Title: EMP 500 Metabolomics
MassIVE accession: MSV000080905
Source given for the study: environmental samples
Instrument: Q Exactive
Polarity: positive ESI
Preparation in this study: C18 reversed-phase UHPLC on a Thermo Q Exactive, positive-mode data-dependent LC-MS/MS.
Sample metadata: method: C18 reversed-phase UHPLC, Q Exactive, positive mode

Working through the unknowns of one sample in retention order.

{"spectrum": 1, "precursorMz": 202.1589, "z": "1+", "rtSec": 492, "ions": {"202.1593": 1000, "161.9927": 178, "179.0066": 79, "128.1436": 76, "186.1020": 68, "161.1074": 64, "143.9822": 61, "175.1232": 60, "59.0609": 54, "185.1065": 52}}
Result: No confident match or formula.

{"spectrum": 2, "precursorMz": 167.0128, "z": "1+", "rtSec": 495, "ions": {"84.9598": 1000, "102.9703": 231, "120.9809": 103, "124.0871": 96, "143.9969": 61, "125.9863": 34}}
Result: Probably not a sample metabolite as such: calcium adduct ion, CaC5H7N2O2+.

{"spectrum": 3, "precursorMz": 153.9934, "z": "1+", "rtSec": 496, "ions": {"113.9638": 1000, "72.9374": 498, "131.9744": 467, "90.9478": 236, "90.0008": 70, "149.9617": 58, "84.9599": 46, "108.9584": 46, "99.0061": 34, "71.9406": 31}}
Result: Reads as inorganic or metal-containing ion.

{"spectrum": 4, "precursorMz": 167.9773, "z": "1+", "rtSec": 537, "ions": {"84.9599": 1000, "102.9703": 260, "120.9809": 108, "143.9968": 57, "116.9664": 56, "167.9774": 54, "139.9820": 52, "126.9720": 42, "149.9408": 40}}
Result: Reads as inorganic or metal-containing ion.
